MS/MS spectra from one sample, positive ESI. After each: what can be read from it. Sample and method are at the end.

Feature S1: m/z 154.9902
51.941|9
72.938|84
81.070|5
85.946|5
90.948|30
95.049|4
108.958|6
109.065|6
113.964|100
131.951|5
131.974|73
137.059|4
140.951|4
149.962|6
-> Reads as inorganic or metal-containing ion. Estimated probability 0.80. Eluted at 77 s.

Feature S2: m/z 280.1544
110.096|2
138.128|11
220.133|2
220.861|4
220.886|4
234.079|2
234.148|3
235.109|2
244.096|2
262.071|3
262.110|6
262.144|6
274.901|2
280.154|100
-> Tentative composition C15H22NO4+. Eluted at 74 s.

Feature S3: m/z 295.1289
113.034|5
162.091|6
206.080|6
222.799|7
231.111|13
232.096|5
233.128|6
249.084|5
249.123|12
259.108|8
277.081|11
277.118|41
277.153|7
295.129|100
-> Ion C14H19N2O5+, likely [M+H]+ of C14H18N2O5; structure open. Eluted at 76 s.

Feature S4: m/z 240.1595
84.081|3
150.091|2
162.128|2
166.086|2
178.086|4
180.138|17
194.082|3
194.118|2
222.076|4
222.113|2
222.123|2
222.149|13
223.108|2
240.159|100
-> Ion C13H22NO3+, likely [M+H]+ of C13H21NO3; structure open. Estimated probability 0.74. Eluted at 73 s.
Peaks: m/z 84.081 C5H10N+ | m/z 150.091 C9H12NO+ (loss of C4H10O2) | m/z 162.128 C11H16N+ (loss of C2H6O3) | m/z 166.086 C9H12NO2+ (loss of C4H10O) | m/z 178.086 C10H12NO2+ (loss of C3H10O) | m/z 180.138 C11H18NO+ (loss of C2H4O2) | m/z 194.118 C11H16NO2+ (loss of C2H6O) | m/z 222.149 C13H20NO2+ (loss of H2O) | m/z 240.159 C13H22NO3+ precursor

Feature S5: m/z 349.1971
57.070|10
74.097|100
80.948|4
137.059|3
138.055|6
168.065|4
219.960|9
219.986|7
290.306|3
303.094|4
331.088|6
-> Formula candidates: C15H29N2O7+, score 0.08. Low-mass fragments fit 74.097 C4H12N+. Eluted at 70 s.

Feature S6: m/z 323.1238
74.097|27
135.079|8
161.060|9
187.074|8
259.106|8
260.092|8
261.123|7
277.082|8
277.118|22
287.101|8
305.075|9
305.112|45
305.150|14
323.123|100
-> Ion formula C15H19N2O6+; adduct and structure open. Eluted at 74 s.

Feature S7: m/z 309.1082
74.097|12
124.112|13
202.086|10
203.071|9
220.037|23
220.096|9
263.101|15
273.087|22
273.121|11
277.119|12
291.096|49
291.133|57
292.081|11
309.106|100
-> Low-mass fragments fit 124.112 C8H14N+, 74.097 C4H12N+. Eluted at 74 s.

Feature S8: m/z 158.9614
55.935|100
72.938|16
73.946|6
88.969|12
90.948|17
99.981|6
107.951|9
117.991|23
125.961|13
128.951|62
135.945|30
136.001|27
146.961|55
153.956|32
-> Reads as inorganic or metal-containing ion. Estimated probability 0.80. Eluted at 78 s.

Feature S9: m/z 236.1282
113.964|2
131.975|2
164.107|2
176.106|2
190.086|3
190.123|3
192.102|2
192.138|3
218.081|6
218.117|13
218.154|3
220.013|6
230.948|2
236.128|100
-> Ion formula C13H18NO3+; adduct and structure open. Eluted at 72 s.

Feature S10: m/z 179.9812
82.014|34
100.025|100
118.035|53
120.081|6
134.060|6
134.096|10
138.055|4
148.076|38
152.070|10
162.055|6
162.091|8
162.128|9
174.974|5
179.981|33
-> Precursor loses SO3 to 100.025. Eluted at 73 s.

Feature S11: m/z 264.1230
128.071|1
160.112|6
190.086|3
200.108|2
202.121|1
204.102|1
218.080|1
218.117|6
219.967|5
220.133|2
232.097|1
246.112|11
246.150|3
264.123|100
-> Ion C14H18NO4+, likely [M+H]+ of C14H17NO4; structure open. Estimated probability 0.74. Eluted at 76 s.
Peaks: m/z 128.071 C6H10NO2+ | m/z 160.112 C11H14N+ | m/z 190.086 C11H12NO2+ (loss of C3H6O2) | m/z 200.108 C13H14NO+ (loss of CH2O2 + H2O) | m/z 204.102 C12H14NO2+ (loss of C2H4O2) | m/z 232.097 C13H14NO3+ (loss of CH4O) | m/z 246.112 C14H16NO3+ (loss of H2O) | m/z 264.123 C14H18NO4+ precursor

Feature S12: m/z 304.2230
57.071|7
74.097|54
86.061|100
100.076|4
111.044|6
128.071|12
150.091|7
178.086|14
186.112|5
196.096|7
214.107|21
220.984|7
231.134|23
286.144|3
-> Tentative composition C14H30N3O4+. Another ion of the same compound would help confirm this. Estimated probability 0.64. Eluted at 74 s.
Peaks: m/z 57.071 C4H9+ | m/z 74.097 C4H12N+ | m/z 86.061 C4H8NO+ | m/z 111.044 C6H7O2+ | m/z 128.071 C6H10NO2+ | m/z 150.091 C9H12NO+ | m/z 186.112 C9H16NO3+ | m/z 231.134 C10H19N2O4+ (loss of C4H11N)

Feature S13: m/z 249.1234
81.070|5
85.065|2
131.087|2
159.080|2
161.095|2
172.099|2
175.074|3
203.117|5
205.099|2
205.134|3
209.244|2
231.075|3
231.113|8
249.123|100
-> Tentative composition C13H17N2O3+. Estimated probability 0.85. Eluted at 75 s.
Peaks: m/z 81.070 C6H9+ | m/z 85.065 C5H9O+ | m/z 131.087 C10H11+ | m/z 159.080 C11H11O+ (loss of C2H6N2O2) | m/z 203.117 C12H15N2O+ (loss of CH2O2) | m/z 205.134 C12H17N2O+ (loss of CO2) | m/z 231.113 C13H15N2O2+ (loss of H2O) | m/z 249.123 C13H17N2O3+ precursor

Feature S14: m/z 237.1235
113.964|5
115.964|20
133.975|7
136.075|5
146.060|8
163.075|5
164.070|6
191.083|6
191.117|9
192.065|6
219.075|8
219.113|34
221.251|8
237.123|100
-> Tentative composition C12H17N2O3+. Estimated probability 0.89. Eluted at 78 s.
Peaks: m/z 136.075 C8H10NO+ | m/z 146.060 C9H8NO+ (loss of C3H9NO2) | m/z 164.070 C9H10NO2+ (loss of C3H7NO) | m/z 191.083 C10H11N2O2+ (loss of C2H6O) | m/z 219.113 C12H15N2O2+ (loss of H2O) | m/z 237.123 C12H17N2O3+ precursor

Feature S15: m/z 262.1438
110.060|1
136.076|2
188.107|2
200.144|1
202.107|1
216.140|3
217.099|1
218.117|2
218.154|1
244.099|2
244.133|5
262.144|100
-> [M+H]+ of C15H19NO3; best candidate, uncertain: CC1=C2C3OC(=O)C(C)C3CCC2(C)C=CC1=NO. Estimated probability 0.63. Eluted at 82 s.
Peaks: m/z 110.060 C6H8NO+ | m/z 136.076 C8H10NO+ | m/z 188.107 C12H14NO+ (loss of C3H6O2) | m/z 200.144 C14H18N+ (loss of CH2O3) | m/z 216.140 C14H18NO+ (loss of CH2O2) | m/z 218.117 C13H16NO2+ (loss of C2H4O) | m/z 218.154 C14H20NO+ (loss of CO2) | m/z 244.133 C15H18NO2+ (loss of H2O) | m/z 262.144 C15H20NO3+ precursor
Possible structures for C15H19NO3 [M+H]+ (probability): 63% CC1=C2C3OC(=O)C(C)C3CCC2(C)C=CC1=NO | 5% CC1=CC(=NO)C2=C(C)CCC3C(C)C(=O)OC3C12 | 4% CC1=C2C3OC(=O)C(C)C3CCC2(C)C=CC(=O)N1 | 4% CC1=C2CC34OC3(C)CC3NC34C(C)CC2OC1=O | 24% other

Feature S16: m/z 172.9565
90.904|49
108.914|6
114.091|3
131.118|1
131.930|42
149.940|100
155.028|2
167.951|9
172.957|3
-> Reads as inorganic or metal-containing ion. Estimated probability 0.80. Eluted at 71 s.

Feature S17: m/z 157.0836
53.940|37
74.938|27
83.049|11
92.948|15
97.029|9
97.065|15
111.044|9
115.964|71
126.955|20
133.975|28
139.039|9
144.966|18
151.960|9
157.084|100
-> Low-mass fragments fit 111.044 C6H7O2+, 97.029 C5H5O2+, 83.049 C5H7O+. Eluted at 81 s.

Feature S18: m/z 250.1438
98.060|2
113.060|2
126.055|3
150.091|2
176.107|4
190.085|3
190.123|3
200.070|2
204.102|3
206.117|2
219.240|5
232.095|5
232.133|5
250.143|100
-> Ion formula C14H20NO3+; adduct and structure open. Estimated probability 0.99. Eluted at 74 s.
Peaks: m/z 98.060 C5H8NO+ | m/z 113.060 C6H9O2+ | m/z 126.055 C6H8NO2+ | m/z 176.107 C11H14NO+ (loss of C3H6O2) | m/z 190.123 C12H16NO+ (loss of C2H4O2) | m/z 204.102 C12H14NO2+ (loss of C2H6O) | m/z 206.117 C12H16NO2+ (loss of C2H4O) | m/z 232.133 C14H18NO2+ (loss of H2O) | m/z 250.143 C14H20NO3+ precursor

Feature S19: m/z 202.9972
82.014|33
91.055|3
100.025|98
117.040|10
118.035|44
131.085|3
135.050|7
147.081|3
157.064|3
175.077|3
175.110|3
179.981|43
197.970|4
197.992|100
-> Likely magnesium adduct ion: MgC4H7N2O4S+. Estimated probability 0.50. Eluted at 81 s.

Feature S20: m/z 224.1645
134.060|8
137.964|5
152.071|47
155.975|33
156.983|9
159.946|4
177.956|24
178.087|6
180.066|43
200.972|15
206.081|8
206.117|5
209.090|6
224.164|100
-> Tentative composition C13H22NO2+. Eluted at 77 s.

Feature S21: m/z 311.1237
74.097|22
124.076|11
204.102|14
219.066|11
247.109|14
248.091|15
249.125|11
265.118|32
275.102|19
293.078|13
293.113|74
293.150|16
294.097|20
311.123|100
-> Ion C14H19N2O6+, likely [M+H]+ of C14H18N2O6; structure open. Estimated probability 0.83. Eluted at 79 s.
Peaks: m/z 74.097 C4H12N+ | m/z 124.076 C7H10NO+ | m/z 204.102 C12H14NO2+ | m/z 219.066 C12H11O4+ (loss of C2H8N2O2) | m/z 247.109 C13H15N2O3+ (loss of CH2O2 + H2O) | m/z 249.125 C13H17N2O3+ (loss of CH2O3) | m/z 265.118 C13H17N2O4+ (loss of CH2O2) | m/z 294.097 C14H16NO6+ (loss of NH3) | m/z 311.123 C14H19N2O6+ precursor

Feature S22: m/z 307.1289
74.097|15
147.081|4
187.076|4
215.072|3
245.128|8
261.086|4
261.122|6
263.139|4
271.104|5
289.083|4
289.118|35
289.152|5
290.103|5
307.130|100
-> Tentative composition C15H19N2O5+. Eluted at 77 s.

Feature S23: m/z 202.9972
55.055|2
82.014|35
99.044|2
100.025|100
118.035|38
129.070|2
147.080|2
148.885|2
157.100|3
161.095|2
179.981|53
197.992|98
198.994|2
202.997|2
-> Likely magnesium adduct ion: MgC4H7N2O4S+. Estimated probability 0.50. Eluted at 75 s.

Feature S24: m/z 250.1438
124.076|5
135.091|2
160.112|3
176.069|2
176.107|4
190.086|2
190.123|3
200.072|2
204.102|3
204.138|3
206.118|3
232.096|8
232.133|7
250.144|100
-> Ion formula C14H20NO3+; adduct and structure open. Eluted at 81 s.

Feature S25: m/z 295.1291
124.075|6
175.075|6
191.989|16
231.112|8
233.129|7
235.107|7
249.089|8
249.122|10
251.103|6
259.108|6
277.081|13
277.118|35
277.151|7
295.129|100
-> Ion formula C14H19N2O5+; adduct and structure open. A better scan would help confirm this. Eluted at 70 s.

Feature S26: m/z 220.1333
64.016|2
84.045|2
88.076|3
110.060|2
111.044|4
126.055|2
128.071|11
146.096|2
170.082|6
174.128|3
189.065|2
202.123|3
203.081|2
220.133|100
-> Ion C13H18NO2+, likely [M+H]+ of C13H17NO2; structure open. Estimated probability 0.76. Eluted at 72 s.
Peaks: m/z 84.045 C4H6NO+ | m/z 88.076 C4H10NO+ | m/z 110.060 C6H8NO+ | m/z 111.044 C6H7O2+ | m/z 126.055 C6H8NO2+ (loss of C7H10) | m/z 128.071 C6H10NO2+ (loss of C7H8) | m/z 146.096 C10H12N+ (loss of C3H6O2) | m/z 174.128 C12H16N+ (loss of CH2O2) | m/z 202.123 C13H16NO+ (loss of H2O) | m/z 220.133 C13H18NO2+ precursor

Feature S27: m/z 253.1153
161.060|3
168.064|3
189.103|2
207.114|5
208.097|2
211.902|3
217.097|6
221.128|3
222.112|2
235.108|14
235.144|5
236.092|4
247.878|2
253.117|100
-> Ion formula C10H18N2NaO4+; adduct and structure open. Another ion of the same compound would help confirm this. Eluted at 80 s.

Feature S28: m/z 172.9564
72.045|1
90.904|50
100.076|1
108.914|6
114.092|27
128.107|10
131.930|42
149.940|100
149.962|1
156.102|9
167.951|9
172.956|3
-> Reads as inorganic or metal-containing ion. Estimated probability 0.80. Eluted at 76 s.

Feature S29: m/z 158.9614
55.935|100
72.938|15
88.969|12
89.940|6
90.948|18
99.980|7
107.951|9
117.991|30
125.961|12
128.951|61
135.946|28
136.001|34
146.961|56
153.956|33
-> Reads as inorganic or metal-containing ion. Estimated probability 0.80. Eluted at 72 s.

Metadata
Source given for the study: environmental samples
Acquired on: Q Exactive
Sample: setting: shipboard incubation experiment; material: seawater dissolved organic matter (PPL extract); method: LC-MS/MS positive mode, Q Exactive
Study: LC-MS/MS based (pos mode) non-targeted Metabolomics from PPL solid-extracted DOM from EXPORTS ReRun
